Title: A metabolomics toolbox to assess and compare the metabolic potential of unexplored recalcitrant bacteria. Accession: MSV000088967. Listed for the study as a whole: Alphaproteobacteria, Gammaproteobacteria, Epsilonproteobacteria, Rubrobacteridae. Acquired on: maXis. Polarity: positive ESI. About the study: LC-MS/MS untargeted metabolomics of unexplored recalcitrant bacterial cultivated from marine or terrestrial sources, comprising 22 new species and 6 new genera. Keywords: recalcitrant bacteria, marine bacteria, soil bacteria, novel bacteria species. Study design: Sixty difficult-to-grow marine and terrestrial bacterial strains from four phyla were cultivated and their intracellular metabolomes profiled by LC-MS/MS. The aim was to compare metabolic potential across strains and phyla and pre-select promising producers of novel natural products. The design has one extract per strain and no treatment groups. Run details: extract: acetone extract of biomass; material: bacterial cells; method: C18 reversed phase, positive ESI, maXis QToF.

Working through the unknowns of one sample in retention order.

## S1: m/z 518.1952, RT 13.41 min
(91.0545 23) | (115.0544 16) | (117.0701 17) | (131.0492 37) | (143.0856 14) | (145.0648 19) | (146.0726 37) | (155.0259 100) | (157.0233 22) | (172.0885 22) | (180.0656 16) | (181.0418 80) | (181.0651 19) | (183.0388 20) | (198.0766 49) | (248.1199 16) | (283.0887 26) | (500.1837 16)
Reads as calcium adduct ion (CaC16H38N4O10S+).

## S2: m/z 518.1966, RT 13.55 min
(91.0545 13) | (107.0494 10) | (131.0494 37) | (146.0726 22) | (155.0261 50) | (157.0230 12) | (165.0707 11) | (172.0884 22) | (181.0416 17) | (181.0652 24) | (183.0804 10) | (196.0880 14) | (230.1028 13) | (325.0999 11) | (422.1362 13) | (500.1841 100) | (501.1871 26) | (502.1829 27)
Reads as calcium adduct ion (CaC16H38N4O10S+).

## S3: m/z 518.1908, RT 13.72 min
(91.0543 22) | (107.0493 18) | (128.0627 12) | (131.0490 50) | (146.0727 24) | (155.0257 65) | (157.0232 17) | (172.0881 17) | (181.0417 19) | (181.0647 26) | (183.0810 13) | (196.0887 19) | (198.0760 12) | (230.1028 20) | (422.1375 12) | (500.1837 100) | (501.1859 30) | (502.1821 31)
Reads as calcium adduct ion (CaC16H38N4O10S+).

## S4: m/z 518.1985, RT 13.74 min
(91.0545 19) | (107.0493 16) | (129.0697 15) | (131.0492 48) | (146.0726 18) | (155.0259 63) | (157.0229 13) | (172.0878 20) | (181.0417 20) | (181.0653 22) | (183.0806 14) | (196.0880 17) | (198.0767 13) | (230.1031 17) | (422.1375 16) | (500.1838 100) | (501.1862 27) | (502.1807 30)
Reads as calcium adduct ion (CaC16H38N4O10S+).

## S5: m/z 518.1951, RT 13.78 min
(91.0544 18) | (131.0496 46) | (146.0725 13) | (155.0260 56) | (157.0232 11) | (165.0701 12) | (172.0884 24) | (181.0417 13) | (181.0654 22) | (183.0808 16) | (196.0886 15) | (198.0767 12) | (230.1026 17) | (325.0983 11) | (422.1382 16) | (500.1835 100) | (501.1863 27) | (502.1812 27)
Reads as calcium adduct ion (CaC16H38N4O10S+).

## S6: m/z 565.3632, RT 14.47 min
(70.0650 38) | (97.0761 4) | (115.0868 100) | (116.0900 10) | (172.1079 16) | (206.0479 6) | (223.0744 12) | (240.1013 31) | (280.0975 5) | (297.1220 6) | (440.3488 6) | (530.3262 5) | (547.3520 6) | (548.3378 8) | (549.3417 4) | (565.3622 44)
Candidate ion formulas, none certain: C26H53N4O7S+, score 0.16. By mass alone: 115.0868 C5H11N2O+, 70.0650 C4H8N+.

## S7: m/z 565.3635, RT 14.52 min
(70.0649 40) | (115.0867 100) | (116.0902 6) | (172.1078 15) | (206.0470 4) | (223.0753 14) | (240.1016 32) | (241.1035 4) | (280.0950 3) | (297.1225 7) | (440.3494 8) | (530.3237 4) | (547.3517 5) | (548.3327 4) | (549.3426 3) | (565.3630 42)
Candidate ion formulas, none certain: C27H54N2O8P+, score 0.32. By mass alone: 172.1078 C7H14N3O2+, 115.0867 C5H11N2O+, 70.0649 C4H8N+.

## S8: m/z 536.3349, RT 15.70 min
(69.0697 7) <C5H9+> | (83.0853 7) <C6H11+> | (84.0803 9) <C5H10N+> | (182.0577 85) <C5H13NO4P+> | (240.0993 39) <C8H19NO5P+> | (241.1035 4) | (297.2425 100) <C18H33O3+> | (298.2460 15)
Tentative composition C26H51NO8P+.
Candidates for C26H50NO8P [M+H]+, with the chance of each: CCCCCC=CCCCCCCCC(=O)OCC(O)COP(=O)(O)OCCNC(=O)CCCCC 0.36 | CCCCCC(=O)NCCOP(=O)(O)OCC(COC=CCCCCCCCCC(C)C)OC(C)=O 0.03 | other 0.61

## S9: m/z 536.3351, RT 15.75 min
(69.0700 5) <C5H9+> | (83.0854 4) | (84.0806 9) <C5H10N+> | (93.0701 2) | (142.1231 5) <C8H16NO+> | (182.0577 82) <C5H13NO4P+> | (183.0611 5) | (240.0995 43) <C8H19NO5P+> | (241.1032 4) | (297.2425 100) <C18H33O3+> | (298.2455 17)
Tentative composition C26H51NO8P+.
Candidates for C26H50NO8P [M+H]+, with the chance of each: CCCCCC=CCCCCCCCC(=O)OCC(O)COP(=O)(O)OCCNC(=O)CCCCC 0.36 | CCCCCC(=O)NCCOP(=O)(O)OCC(COC=CCCCCCCCCC(C)C)OC(C)=O 0.03 | other 0.61

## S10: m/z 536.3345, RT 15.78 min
(69.0698 6) <C5H9+> | (81.0700 4) | (83.0848 4) | (84.0801 8) <C5H10N+> | (182.0576 78) <C5H13NO4P+> | (183.0604 5) | (240.0998 42) <C8H19NO5P+> | (241.1037 4) | (297.2428 100) <C18H33O3+> | (298.2460 16)
Tentative composition C26H51NO8P+.
Candidates for C26H50NO8P [M+H]+, with the chance of each: CCCCCC=CCCCCCCCC(=O)OCC(O)COP(=O)(O)OCCNC(=O)CCCCC 0.36 | CCCCCC(=O)NCCOP(=O)(O)OCC(COC=CCCCCCCCCC(C)C)OC(C)=O 0.03 | other 0.61

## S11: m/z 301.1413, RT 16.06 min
(171.0059 3) | (245.0789 11) <C12H14NaO4+> | (246.0816 2) | (301.1418 100) <precursor>
Likely Dibutyl phthalate, CCCCOC(=O)c1ccccc1C(=O)OCCCC or a close isomer (C16H22O4, [M+Na]+). Class: Benzene and substituted derivatives.
Candidates for C16H22O4 [M+Na]+, with the chance of each: Dibutyl phthalate, CCCCOC(=O)c1ccccc1C(=O)OCCCC 0.74 | Diisobutyl phthalate, CC(C)COC(=O)c1ccccc1C(=O)OCC(C)C 0.09 | other 0.17

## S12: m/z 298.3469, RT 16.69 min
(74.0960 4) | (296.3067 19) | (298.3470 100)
The ion is C20H44N+.

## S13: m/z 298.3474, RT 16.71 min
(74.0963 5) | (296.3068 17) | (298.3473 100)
The ion is C20H44N+.

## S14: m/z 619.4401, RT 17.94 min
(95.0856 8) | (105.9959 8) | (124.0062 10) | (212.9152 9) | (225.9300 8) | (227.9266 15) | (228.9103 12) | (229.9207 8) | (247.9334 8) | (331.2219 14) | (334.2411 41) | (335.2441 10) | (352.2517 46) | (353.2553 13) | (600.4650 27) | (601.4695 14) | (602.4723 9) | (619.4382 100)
By mass alone: 95.0856 C7H11+.

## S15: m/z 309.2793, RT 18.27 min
(67.0543 4) <C5H7+> | (69.0332 3) <C4H5O+> | (71.0855 3) <C5H11+> | (81.0701 3) <C6H9+> | (85.1012 2) <C6H13+> | (91.0544 2) <C7H7+> | (93.0700 3) <C7H9+> | (109.1015 3) <C8H13+> | (123.0803 2) <C8H11O+> | (125.0602 5) <C7H9O2+> | (294.2798 6) | (307.2643 4) | (309.2794 100) <precursor>
Tentative composition C20H37O2+.

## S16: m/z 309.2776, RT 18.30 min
(67.0538 3) <C5H7+> | (69.0329 4) <C4H5O+> | (79.0546 3) <C6H7+> | (95.0851 4) <C7H11+> | (97.0285 5) <C5H5O2+> | (294.2788 6) | (309.2795 100) <precursor>
Tentative composition C20H37O2+. A better scan would help confirm this.

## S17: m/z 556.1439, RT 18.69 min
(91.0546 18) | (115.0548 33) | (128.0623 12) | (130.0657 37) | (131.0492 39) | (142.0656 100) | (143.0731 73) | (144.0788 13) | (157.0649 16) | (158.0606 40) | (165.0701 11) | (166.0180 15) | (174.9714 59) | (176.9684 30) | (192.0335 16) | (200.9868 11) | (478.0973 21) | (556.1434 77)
Mass differences fit C6H6 to 478.0973. By mass alone: 142.0656 C10H8N+, 130.0657 C9H8N+, 115.0548 C9H7+, 91.0546 C7H7+.

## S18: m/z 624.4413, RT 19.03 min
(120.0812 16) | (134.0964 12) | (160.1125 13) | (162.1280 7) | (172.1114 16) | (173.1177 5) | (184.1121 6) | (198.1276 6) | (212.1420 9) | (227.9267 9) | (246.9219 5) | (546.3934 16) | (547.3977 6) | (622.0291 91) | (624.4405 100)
Mass differences fit C6H6 to 546.3934. By mass alone: 162.1280 C11H16N+, 160.1125 C11H14N+, 134.0964 C9H12N+, 120.0812 C8H10N+.

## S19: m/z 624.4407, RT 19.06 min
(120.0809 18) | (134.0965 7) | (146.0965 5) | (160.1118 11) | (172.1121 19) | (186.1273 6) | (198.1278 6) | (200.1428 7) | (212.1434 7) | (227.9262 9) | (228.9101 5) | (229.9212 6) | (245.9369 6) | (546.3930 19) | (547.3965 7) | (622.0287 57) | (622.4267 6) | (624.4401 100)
Mass differences fit C6H6 to 546.3930. By mass alone: 172.1121 C12H14N+, 160.1118 C11H14N+, 146.0965 C10H12N+, 134.0965 C9H12N+, 120.0809 C8H10N+.

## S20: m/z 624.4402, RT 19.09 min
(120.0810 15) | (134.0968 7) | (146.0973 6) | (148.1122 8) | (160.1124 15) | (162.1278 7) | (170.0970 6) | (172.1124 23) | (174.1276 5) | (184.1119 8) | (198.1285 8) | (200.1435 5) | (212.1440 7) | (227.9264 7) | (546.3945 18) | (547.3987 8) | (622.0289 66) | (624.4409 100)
Mass differences fit C6H6 to 546.3945. By mass alone: 174.1276 C12H16N+, 172.1124 C12H14N+, 170.0970 C12H12N+, 162.1278 C11H16N+, 160.1124 C11H14N+, 148.1122 C10H14N+, 146.0973 C10H12N+, 134.0968 C9H12N+, 120.0810 C8H10N+.

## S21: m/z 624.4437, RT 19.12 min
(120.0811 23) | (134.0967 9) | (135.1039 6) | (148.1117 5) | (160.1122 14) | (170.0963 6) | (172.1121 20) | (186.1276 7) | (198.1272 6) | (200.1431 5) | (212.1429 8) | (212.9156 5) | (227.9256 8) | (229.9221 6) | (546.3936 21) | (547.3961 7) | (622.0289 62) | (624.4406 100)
By mass alone: 172.1121 C12H14N+, 170.0963 C12H12N+, 160.1122 C11H14N+, 148.1117 C10H14N+, 134.0967 C9H12N+, 120.0811 C8H10N+.

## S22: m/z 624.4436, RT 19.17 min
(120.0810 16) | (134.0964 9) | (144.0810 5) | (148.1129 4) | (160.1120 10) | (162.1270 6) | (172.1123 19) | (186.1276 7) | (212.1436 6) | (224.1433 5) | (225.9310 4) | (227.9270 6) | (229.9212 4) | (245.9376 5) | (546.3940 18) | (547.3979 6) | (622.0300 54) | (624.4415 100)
Mass differences fit C6H6 to 546.3940. By mass alone: 172.1123 C12H14N+, 160.1120 C11H14N+, 148.1129 C10H14N+, 144.0810 C10H10N+, 134.0964 C9H12N+, 120.0810 C8H10N+.

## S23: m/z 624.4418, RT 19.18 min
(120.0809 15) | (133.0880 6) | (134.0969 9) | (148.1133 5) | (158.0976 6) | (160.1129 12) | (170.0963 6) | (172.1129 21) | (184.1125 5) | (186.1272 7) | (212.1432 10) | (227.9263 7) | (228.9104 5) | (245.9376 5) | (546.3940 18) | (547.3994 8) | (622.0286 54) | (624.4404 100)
Mass differences fit C6H6 to 546.3940. By mass alone: 172.1129 C12H14N+, 170.0963 C12H12N+, 160.1129 C11H14N+, 158.0976 C11H12N+, 148.1133 C10H14N+, 134.0969 C9H12N+, 120.0809 C8H10N+.

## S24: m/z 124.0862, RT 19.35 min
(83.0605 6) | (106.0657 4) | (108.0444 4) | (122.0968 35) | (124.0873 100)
Tentative composition C6H10N3+. A better scan would help confirm this.

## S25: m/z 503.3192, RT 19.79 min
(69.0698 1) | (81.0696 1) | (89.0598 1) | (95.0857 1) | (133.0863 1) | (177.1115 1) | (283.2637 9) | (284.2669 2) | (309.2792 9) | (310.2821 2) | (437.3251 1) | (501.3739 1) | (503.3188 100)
By mass alone: 95.0857 C7H11+, 89.0598 C4H9O2+, 81.0696 C6H9+, 69.0698 C5H9+.
